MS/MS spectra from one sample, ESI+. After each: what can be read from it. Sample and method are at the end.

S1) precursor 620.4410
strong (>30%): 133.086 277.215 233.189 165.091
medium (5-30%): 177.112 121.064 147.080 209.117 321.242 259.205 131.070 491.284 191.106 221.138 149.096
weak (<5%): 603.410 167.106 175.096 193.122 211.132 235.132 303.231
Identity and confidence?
Fragments with one fitting formula: 149.096 C10H13O+, 133.086 C6H13O3+, 131.070 C6H11O3+, 121.064 C8H9O+. Commonly read as 133.086 (polyethylene glycol unit), though other structures fit. RT 12.1 min.

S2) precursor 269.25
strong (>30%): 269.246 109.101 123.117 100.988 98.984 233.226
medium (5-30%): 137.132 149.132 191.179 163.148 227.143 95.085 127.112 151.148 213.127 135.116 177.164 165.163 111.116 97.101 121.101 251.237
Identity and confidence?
Not annotated. RT 13.7 min.

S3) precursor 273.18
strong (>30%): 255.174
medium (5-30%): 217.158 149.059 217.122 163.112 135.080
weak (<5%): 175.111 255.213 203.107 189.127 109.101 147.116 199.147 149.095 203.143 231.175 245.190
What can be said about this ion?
Not annotated. RT 13.0 min.

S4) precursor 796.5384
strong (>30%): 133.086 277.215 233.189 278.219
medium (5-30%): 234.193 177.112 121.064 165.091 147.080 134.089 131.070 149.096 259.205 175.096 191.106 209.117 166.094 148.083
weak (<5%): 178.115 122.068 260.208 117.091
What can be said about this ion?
Fragments with one fitting formula: 149.096 C10H13O+, 133.086 C6H13O3+, 131.070 C6H11O3+, 121.064 C8H9O+. Commonly read as 133.086 (polyethylene glycol unit), though other structures fit. RT 12.4 min.

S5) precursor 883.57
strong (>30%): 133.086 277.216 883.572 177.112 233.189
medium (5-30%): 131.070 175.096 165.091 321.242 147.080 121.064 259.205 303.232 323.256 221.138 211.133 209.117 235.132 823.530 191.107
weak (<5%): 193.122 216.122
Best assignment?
Fragments with one fitting formula: 165.091 C10H13O2+, 133.086 C6H13O3+, 131.070 C6H11O3+, 121.064 C8H9O+. Commonly read as 133.086 (polyethylene glycol unit), though other structures fit. RT 12.1 min.

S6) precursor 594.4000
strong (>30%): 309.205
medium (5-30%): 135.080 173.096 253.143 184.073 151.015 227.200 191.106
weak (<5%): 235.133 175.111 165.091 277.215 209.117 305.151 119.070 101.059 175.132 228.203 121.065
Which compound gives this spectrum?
Fragments with one fitting formula: 135.080 C9H11O+. RT 14.4 min.

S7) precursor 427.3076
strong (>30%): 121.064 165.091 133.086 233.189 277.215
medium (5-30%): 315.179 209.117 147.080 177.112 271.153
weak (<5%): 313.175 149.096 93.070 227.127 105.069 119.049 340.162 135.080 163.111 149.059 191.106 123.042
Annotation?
Fragments with one fitting formula: 133.086 C6H13O3+, 121.064 C8H9O+. Commonly read as 133.086 (polyethylene glycol unit), though other structures fit. RT 12.1 min.

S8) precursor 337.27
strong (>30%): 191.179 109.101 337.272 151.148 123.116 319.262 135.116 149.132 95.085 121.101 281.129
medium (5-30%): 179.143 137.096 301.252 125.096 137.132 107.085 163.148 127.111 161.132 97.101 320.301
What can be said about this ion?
Fragments with one fitting formula: 137.132 C10H17+, 137.096 C9H13O+, 135.116 C10H15+, 127.111 C8H15O+, 125.096 C8H13O+, 123.116 C9H15+, 121.101 C9H13+, 109.101 C8H13+, 107.085 C8H11+, 97.101 C7H13+, 95.085 C7H11+. RT 14.1 min.

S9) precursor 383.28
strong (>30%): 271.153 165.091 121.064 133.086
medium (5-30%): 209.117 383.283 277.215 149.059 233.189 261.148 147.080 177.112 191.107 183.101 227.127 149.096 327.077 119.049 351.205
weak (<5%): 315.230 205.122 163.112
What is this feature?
Fragments with one fitting formula: 149.096 C10H13O+, 133.086 C6H13O3+, 121.064 C8H9O+. Commonly read as 133.086 (polyethylene glycol unit), though other structures fit. RT 13.5 min.

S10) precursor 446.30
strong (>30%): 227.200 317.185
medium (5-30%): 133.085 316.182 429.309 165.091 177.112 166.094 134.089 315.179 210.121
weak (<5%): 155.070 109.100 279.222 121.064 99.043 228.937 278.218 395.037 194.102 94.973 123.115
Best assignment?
Fragments with one fitting formula: 133.085 C6H13O3+. Commonly read as 133.085 (polyethylene glycol unit), though other structures fit. RT 13.7 min.

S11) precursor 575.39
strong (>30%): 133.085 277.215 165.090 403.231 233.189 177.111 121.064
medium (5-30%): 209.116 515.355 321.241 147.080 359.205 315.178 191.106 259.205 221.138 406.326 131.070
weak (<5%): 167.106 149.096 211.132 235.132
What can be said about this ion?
Fragments with one fitting formula: 133.085 C6H13O3+, 131.070 C6H11O3+, 121.064 C8H9O+. Commonly read as 133.085 (polyethylene glycol unit), though other structures fit. RT 12.6 min.

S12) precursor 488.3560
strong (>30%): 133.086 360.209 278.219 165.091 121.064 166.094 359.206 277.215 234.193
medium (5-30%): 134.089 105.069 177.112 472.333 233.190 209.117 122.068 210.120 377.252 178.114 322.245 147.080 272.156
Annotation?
Fragments with one fitting formula: 133.086 C6H13O3+, 121.064 C8H9O+, 105.069 C8H9+. Commonly read as 133.086 (polyethylene glycol unit), though other structures fit. RT 14.0 min.

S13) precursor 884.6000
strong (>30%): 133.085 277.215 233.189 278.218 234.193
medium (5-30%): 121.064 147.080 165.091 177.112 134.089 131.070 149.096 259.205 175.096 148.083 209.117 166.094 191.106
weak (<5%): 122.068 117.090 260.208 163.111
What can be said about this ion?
Fragments with one fitting formula: 149.096 C10H13O+, 133.085 C6H13O3+, 131.070 C6H11O3+, 121.064 C8H9O+. Commonly read as 133.085 (polyethylene glycol unit), though other structures fit. RT 12.1 min.

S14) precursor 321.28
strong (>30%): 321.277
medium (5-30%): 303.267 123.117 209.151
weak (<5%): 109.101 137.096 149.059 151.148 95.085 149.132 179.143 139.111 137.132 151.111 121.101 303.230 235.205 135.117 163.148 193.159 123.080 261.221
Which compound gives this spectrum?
Fragments with one fitting formula: 163.148 C12H19+, 151.148 C11H19+, 151.111 C10H15O+, 149.132 C11H17+, 139.111 C9H15O+, 137.132 C10H17+, 137.096 C9H13O+, 135.117 C10H15+, 123.117 C9H15+, 123.080 C8H11O+, 121.101 C9H13+, 109.101 C8H13+, 95.085 C7H11+. RT 14.3 min.

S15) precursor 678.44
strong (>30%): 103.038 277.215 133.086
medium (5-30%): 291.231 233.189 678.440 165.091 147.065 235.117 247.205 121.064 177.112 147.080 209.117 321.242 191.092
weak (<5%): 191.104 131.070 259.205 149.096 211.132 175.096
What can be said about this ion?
Fragments with one fitting formula: 147.065 C6H11O4+, 133.086 C6H13O3+, 121.064 C8H9O+, 103.038 C4H7O3+. Commonly read as 133.086 (polyethylene glycol unit), though other structures fit. RT 15.0 min.

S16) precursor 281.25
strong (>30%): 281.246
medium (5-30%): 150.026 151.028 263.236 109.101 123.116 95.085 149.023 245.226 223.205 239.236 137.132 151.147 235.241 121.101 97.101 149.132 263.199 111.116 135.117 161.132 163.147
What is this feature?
Unassigned. RT 14.0 min.

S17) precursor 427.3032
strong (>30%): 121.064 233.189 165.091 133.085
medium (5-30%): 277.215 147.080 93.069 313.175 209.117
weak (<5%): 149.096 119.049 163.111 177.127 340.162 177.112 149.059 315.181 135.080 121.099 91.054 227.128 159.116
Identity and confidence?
Fragments with one fitting formula: 133.085 C6H13O3+, 121.064 C8H9O+, 93.069 C7H9+. Commonly read as 133.085 (polyethylene glycol unit), though other structures fit. RT 13.4 min.

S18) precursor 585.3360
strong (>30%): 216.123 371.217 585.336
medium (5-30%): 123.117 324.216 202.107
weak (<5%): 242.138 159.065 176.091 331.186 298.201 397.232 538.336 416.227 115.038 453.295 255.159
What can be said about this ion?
Fragments with one fitting formula: 123.117 C9H15+. RT 14.5 min.

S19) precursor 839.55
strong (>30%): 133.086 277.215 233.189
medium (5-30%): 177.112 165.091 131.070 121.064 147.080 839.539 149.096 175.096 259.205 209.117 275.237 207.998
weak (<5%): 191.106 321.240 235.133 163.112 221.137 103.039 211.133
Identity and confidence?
Fragments with one fitting formula: 149.096 C10H13O+, 133.086 C6H13O3+, 131.070 C6H11O3+, 121.064 C8H9O+. Commonly read as 133.086 (polyethylene glycol unit), though other structures fit. RT 12.2 min.

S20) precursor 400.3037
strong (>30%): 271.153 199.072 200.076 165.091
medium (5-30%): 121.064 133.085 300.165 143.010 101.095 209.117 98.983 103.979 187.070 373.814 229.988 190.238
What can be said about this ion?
Fragments with one fitting formula: 165.091 C10H13O2+, 121.064 C8H9O+. RT 13.0 min.

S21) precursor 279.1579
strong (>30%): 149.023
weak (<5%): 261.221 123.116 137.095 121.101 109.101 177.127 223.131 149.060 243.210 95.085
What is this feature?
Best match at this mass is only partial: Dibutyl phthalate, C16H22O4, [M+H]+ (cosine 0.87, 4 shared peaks). RT 12.0 min.

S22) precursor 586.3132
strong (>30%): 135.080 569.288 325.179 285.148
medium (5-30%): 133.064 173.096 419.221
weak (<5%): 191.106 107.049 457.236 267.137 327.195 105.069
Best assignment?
Fragments with one fitting formula: 135.080 C9H11O+. RT 12.8 min.

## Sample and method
Organism: Homo sapiens
Acquired on: LTQ Orbitrap Velos
Study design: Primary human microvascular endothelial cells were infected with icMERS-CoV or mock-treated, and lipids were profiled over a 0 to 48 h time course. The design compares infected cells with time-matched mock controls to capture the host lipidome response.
Sample metadata: material: primary human microvascular endothelial cells; treatment: mock infection; extract: MPLEx chloroform phase (lipids); method: lipidomics, positive mode, HSS T3 column, LTQ Orbitrap Velos; time: 12 h
Title: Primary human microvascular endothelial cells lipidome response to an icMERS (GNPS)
